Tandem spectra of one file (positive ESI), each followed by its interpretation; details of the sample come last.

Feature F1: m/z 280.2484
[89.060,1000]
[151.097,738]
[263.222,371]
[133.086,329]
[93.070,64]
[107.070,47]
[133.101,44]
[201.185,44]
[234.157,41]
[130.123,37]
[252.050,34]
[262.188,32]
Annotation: Tentatively 2-[2-(2-octoxyethoxy)ethoxy]ethanol, CCCCCCCCOCCOCCOCCO or a related isomer (C14H30O4, [M+NH4]+). Likely class: Organooxygen compounds. tR 9.7 min.
Peaks:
m/z 93.070 C7H9+
m/z 107.070 C4H11O3+
m/z 133.101 C10H13+
m/z 151.097 C6H15O4+
m/z 201.185 C12H25O2+
m/z 263.222 C14H31O4+
Chance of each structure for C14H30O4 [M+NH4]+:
2-[2-(2-octoxyethoxy)ethoxy]ethanol, CCCCCCCCOCCOCCOCCO, p=0.43
not listed, p=0.57

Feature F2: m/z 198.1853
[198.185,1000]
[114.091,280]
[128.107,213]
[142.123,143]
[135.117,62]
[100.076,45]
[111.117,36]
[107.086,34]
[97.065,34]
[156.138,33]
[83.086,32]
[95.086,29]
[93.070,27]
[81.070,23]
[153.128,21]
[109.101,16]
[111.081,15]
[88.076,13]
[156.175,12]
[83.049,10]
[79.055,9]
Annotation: A weak lead: FA 10:1 amide of dimethylamine, C12H23NO, [M+H]+. tR 9.7 min.
Peaks:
m/z 81.070 C6H9+
m/z 83.086 C6H11+
m/z 88.076 C4H10NO+
m/z 93.070 C7H9+
m/z 95.086 C7H11+
m/z 97.065 C6H9O+
m/z 100.076 C5H10NO+
m/z 107.086 C8H11+
m/z 109.101 C8H13+
m/z 111.081 C7H11O+
m/z 111.117 C8H15+
m/z 114.091 C6H12NO+
m/z 128.107 C7H14NO+
m/z 135.117 C10H15+
m/z 142.123 C8H16NO+
m/z 153.128 C10H17O+
m/z 156.138 C9H18NO+
m/z 156.175 C10H22N+
m/z 198.185 C12H24NO+ precursor

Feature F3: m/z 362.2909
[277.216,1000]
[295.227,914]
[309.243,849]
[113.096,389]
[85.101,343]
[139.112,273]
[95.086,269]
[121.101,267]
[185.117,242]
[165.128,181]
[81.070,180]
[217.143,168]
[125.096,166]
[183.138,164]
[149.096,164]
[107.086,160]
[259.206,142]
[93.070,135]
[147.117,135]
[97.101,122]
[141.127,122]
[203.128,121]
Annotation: Candidate ion formulas, none certain: C19H40NO5+ (100% of fragment height). Assuming C19H40NO5+: peaks explained: 309.243 C19H33O3+, 295.227 C18H31O3+, 277.216 C18H29O2+, 259.206 C18H27O+, 217.143 C11H21O4+, 203.128 C10H19O4+, 185.117 C10H17O3+, 183.138 C11H19O2+, 165.128 C11H17O+, 149.096 C10H13O+, 147.117 C11H15+, 141.127 C9H17O+, 139.112 C9H15O+, 125.096 C8H13O+, 121.101 C9H13+, 113.096 C7H13O+, 107.086 C8H11+, 97.101 C7H13+, 95.086 C7H11+, 93.070 C7H9+, 85.101 C6H13+, 81.070 C6H9+. tR 9.7 min.

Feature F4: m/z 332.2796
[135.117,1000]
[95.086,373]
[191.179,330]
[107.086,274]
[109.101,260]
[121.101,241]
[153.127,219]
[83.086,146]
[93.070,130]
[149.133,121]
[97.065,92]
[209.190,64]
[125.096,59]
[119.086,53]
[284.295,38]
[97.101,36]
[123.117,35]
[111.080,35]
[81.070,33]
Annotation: Ion C18H38NO4+, likely [M+NH4]+ of C18H34O4; structure open. tR 9.7 min.
Peaks:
m/z 83.086 C6H11+
m/z 93.070 C7H9+
m/z 95.086 C7H11+
m/z 97.065 C6H9O+
m/z 107.086 C8H11+
m/z 109.101 C8H13+
m/z 119.086 C9H11+
m/z 121.101 C9H13+
m/z 125.096 C8H13O+
m/z 135.117 C10H15+
m/z 149.133 C11H17+
m/z 153.127 C10H17O+
Chance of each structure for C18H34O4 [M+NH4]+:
CC(C)CC(C)(C#CC(C)(CC(C)C)OCCO)OCCO, p=0.29
not listed, p=0.71

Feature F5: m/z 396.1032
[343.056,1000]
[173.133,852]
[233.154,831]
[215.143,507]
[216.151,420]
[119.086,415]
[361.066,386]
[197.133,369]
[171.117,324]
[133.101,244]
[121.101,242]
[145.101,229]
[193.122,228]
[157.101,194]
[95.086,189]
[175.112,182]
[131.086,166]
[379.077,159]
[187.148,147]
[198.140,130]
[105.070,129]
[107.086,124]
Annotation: Precursor loses NH3 to 379.077, H2O + NH3 to 361.066. Small ions: 173.133 C13H17+, 171.117 C13H15+, 157.101 C12H13+, 145.101 C11H13+, 133.101 C10H13+, 131.086 C10H11+, 121.101 C9H13+, 119.086 C9H11+, 107.086 C8H11+, 105.070 C8H9+, 95.086 C7H11+. tR 9.7 min.

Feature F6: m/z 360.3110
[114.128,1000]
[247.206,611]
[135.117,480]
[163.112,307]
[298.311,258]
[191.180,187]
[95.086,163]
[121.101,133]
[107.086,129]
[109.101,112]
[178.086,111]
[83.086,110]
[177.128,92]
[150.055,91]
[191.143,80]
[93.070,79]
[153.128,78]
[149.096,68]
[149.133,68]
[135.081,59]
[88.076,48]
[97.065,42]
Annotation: Tentative composition C20H42NO4+. This scan alone may not settle the call. tR 9.8 min.
Peaks:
m/z 83.086 C6H11+
m/z 93.070 C7H9+
m/z 95.086 C7H11+
m/z 97.065 C6H9O+
m/z 107.086 C8H11+
m/z 109.101 C8H13+
m/z 121.101 C9H13+
m/z 135.081 C9H11O+
m/z 135.117 C10H15+
m/z 149.096 C10H13O+
m/z 149.133 C11H17+
m/z 153.128 C10H17O+
m/z 163.112 C11H15O+
m/z 177.128 C12H17O+
m/z 191.143 C13H19O+
m/z 191.180 C14H23+
m/z 247.206 C17H27O+
m/z 298.311 C19H40NO+

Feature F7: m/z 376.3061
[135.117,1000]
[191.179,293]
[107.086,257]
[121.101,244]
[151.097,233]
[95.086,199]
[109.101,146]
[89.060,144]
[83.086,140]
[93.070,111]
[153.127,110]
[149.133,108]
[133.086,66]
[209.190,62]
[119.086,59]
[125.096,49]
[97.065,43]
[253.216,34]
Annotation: Ion C20H42NO5+, likely [M+NH4]+ of C20H38O5; structure open. tR 9.8 min.
Peaks:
m/z 83.086 C6H11+
m/z 93.070 C7H9+
m/z 95.086 C7H11+
m/z 97.065 C6H9O+
m/z 107.086 C8H11+
m/z 109.101 C8H13+
m/z 119.086 C9H11+
m/z 121.101 C9H13+
m/z 125.096 C8H13O+
m/z 135.117 C10H15+
m/z 149.133 C11H17+
m/z 151.097 C6H15O4+
m/z 153.127 C10H17O+
m/z 191.179 C14H23+

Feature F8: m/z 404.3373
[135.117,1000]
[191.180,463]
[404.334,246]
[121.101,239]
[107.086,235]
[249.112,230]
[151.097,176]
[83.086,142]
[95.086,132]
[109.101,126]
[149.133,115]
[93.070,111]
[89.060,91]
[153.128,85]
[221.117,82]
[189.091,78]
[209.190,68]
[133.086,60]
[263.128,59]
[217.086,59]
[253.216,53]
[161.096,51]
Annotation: Candidate ion formulas, none certain: C22H46NO5+ (88% of fragment height). If right, neutral C22H42O5, [M+NH4]+. Assuming C22H46NO5+: fragments: 209.190 C14H25O+, 191.180 C14H23+, 161.096 C11H13O+, 153.128 C10H17O+, 151.097 C6H15O4+, 149.133 C11H17+, 135.117 C10H15+, 121.101 C9H13+, 109.101 C8H13+, 107.086 C8H11+, 95.086 C7H11+, 93.070 C7H9+, 83.086 C6H11+. tR 9.8 min.

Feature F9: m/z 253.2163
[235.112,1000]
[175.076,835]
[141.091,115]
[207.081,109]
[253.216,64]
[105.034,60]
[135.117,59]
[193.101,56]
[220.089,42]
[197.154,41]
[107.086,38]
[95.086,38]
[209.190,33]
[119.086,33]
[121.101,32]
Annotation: Composition C16H29O2+; not identified further. This scan alone may not settle the call. Much of the strong signal is not assigned to this ion. tR 9.9 min.

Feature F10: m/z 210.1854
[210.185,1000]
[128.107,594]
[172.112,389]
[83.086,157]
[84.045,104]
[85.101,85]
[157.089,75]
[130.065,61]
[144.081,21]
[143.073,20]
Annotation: Composition C13H24NO+; not identified further. This scan alone may not settle the call. tR 9.9 min.
Peaks:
m/z 83.086 C6H11+
m/z 84.045 C4H6NO+
m/z 85.101 C6H13+
m/z 128.107 C7H14NO+
m/z 210.185 C13H24NO+ precursor

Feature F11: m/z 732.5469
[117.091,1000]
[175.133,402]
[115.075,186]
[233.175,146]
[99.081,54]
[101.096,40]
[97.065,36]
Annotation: Likely PPG (12), CC(O)COC(C)COC(C)COC(C)COC(C)COC(C)COC(C)COC(C)COC(C)COC(C)COC(C)COC(C)CO (C36H74O13, [M+NH4]+). Likely class: Organooxygen compounds. tR 10.0 min.
Peaks:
m/z 99.081 C6H11O+
m/z 115.075 C6H11O2+
m/z 117.091 C6H13O2+
m/z 175.133 C9H19O3+
m/z 233.175 C12H25O4+
Chance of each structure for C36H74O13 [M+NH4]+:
PPG (12), CC(O)COC(C)COC(C)COC(C)COC(C)COC(C)COC(C)COC(C)COC(C)COC(C)COC(C)COC(C)CO, p=0.89
not listed, p=0.11

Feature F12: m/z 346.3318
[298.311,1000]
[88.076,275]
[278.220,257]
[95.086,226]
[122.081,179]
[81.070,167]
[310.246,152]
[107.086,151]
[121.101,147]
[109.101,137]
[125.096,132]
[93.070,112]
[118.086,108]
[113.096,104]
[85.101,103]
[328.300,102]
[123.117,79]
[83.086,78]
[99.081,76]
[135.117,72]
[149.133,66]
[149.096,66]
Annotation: Candidate ion formulas, none certain: C20H44NO3+ (85% of fragment height). Assuming C20H44NO3+: peaks explained: 298.311 C19H40NO+, 149.133 C11H17+, 135.117 C10H15+, 125.096 C8H13O+, 123.117 C9H15+, 122.081 C4H12NO3+, 121.101 C9H13+, 118.086 C5H12NO2+, 113.096 C7H13O+, 109.101 C8H13+, 107.086 C8H11+, 99.081 C6H11O+, 95.086 C7H11+, 93.070 C7H9+, 88.076 C4H10NO+, 85.101 C6H13+, 83.086 C6H11+, 81.070 C6H9+. tR 10.0 min.

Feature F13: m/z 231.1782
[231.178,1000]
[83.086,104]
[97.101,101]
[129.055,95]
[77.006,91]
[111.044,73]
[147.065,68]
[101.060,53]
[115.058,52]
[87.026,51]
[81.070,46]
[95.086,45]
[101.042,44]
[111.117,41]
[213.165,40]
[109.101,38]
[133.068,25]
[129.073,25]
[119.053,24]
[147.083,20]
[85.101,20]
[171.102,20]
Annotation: Ion C13H27OS+, likely [M+H]+ of C13H26OS; structure open. This scan alone may not settle the call. tR 10.0 min.
Peaks:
m/z 77.006 C2H5OS+
m/z 81.070 C6H9+
m/z 83.086 C6H11+
m/z 85.101 C6H13+
m/z 87.026 C4H7S+
m/z 95.086 C7H11+
m/z 97.101 C7H13+
m/z 101.042 C5H9S+
m/z 109.101 C8H13+
m/z 111.117 C8H15+
m/z 115.058 C6H11S+
m/z 119.053 C5H11OS+
m/z 129.073 C7H13S+
m/z 133.068 C6H13OS+
m/z 147.083 C7H15OS+
m/z 231.178 C13H27OS+ precursor

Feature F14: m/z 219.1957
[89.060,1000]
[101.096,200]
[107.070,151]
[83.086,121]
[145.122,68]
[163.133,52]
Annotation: Likely 1-[2-(2-butoxyethoxy)ethoxy]butane, CCCCOCCOCCOCCCC (C12H26O3, [M+H]+). Likely class: Organooxygen compounds. tR 10.0 min.
Peaks:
m/z 83.086 C6H11+
m/z 101.096 C6H13O+
m/z 107.070 C4H11O3+
m/z 145.122 C8H17O2+
m/z 163.133 C8H19O3+
Chance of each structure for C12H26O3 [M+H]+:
1-[2-(2-butoxyethoxy)ethoxy]butane, CCCCOCCOCCOCCCC, p=0.71
not listed, p=0.29

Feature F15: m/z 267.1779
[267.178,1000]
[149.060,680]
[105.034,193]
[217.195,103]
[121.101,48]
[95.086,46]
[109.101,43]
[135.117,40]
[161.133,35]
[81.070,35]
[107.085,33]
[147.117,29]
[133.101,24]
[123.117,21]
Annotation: Tentative composition C16H27OS+. This scan alone may not settle the call. tR 10.1 min.

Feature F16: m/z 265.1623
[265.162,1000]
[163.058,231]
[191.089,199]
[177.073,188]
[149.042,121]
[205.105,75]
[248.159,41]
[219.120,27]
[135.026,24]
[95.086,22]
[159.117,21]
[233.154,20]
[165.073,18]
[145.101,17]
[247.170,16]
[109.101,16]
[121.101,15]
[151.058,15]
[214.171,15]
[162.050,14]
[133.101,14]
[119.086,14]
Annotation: Tentative composition C16H25OS+. tR 10.1 min.
Peaks:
m/z 95.086 C7H11+
m/z 109.101 C8H13+
m/z 119.086 C9H11+
m/z 121.101 C9H13+
m/z 133.101 C10H13+
m/z 135.026 C8H7S+
m/z 145.101 C11H13+
m/z 149.042 C9H9S+
m/z 151.058 C9H11S+
m/z 159.117 C12H15+
m/z 163.058 C10H11S+
m/z 165.073 C10H13S+
m/z 177.073 C11H13S+
m/z 191.089 C12H15S+
m/z 205.105 C13H17S+
m/z 219.120 C14H19S+
m/z 248.159 C16H24S+•
m/z 265.162 C16H25OS+ precursor

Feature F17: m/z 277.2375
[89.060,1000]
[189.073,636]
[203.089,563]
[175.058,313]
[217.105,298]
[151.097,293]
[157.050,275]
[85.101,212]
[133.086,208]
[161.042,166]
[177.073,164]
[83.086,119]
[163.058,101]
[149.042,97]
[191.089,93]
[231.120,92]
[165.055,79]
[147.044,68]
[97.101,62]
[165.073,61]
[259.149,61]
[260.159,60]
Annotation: Ion C15H33O4+, likely [M+H]+ of C15H32O4; structure open. tR 10.1 min.

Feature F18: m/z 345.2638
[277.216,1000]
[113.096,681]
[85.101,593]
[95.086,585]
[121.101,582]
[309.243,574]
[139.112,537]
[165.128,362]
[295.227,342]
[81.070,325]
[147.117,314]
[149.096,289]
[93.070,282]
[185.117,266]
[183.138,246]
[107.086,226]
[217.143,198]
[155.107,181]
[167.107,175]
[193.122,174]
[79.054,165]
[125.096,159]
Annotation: A weak lead: FA 18:1;O3 methyl ester, C19H36O5, [M+H]+. tR 10.2 min.
Peaks:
m/z 79.054 C6H7+
m/z 81.070 C6H9+
m/z 85.101 C6H13+
m/z 93.070 C7H9+
m/z 95.086 C7H11+
m/z 107.086 C8H11+
m/z 113.096 C7H13O+
m/z 121.101 C9H13+
m/z 125.096 C8H13O+
m/z 139.112 C9H15O+
m/z 147.117 C11H15+
m/z 149.096 C10H13O+
m/z 155.107 C9H15O2+
m/z 165.128 C11H17O+
m/z 167.107 C10H15O2+
m/z 183.138 C11H19O2+
m/z 185.117 C10H17O3+
m/z 217.143 C11H21O4+
m/z 277.216 C18H29O2+
m/z 295.227 C18H31O3+
m/z 309.243 C19H33O3+

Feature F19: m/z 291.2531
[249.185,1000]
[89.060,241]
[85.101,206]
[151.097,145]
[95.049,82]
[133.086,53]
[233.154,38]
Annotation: Ion C16H35O4+, likely [M+H]+ of C16H34O4; structure open. tR 10.2 min.

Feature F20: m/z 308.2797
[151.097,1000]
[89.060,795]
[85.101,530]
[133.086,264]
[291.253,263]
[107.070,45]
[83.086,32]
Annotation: Tentatively 2-[2-(2-decoxyethoxy)ethoxy]ethanol, CCCCCCCCCCOCCOCCOCCO or a related isomer (C16H34O4, [M+NH4]+). Likely class: Organooxygen compounds. tR 10.2 min.
Peaks:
m/z 85.101 C6H13+
m/z 107.070 C4H11O3+
m/z 151.097 C6H15O4+
m/z 291.253 C16H35O4+
Chance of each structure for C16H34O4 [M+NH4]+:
2-[2-(2-decoxyethoxy)ethoxy]ethanol, CCCCCCCCCCOCCOCCOCCO, p=0.56
2-[2-[2-(8-methylnonoxy)ethoxy]ethoxy]ethanol, CC(C)CCCCCCCOCCOCCOCCO, p=0.11
not listed, p=0.33

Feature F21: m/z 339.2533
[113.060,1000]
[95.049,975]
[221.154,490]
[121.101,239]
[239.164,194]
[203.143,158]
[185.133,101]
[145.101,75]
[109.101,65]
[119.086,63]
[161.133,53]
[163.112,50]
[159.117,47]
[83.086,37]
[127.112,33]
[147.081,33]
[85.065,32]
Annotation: Ion C20H35O4+, likely [M+H]+ of C20H34O4; structure open. tR 10.2 min.
Peaks:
m/z 95.049 C6H7O+
m/z 109.101 C8H13+
m/z 113.060 C6H9O2+
m/z 119.086 C9H11+
m/z 121.101 C9H13+
m/z 145.101 C11H13+
m/z 159.117 C12H15+
m/z 161.133 C12H17+
m/z 163.112 C11H15O+
m/z 185.133 C14H17+
m/z 221.154 C14H21O2+
m/z 239.164 C14H23O3+

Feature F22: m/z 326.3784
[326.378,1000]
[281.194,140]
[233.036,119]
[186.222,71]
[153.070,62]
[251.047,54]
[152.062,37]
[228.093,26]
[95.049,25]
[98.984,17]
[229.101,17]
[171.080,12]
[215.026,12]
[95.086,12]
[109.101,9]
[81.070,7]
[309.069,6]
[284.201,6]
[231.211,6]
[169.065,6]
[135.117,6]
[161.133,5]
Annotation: Composition C22H48N+; not identified further. tR 10.3 min.

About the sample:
Source given for the study: environmental samples
MS platform: Q Exactive
Study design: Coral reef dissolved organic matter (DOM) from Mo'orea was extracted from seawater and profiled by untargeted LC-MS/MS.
Method: Q Exactive LC-MS/MS, PPL extract
Setting: coral reef, Mo'orea
Material: seawater DOM (PPL extract)
Data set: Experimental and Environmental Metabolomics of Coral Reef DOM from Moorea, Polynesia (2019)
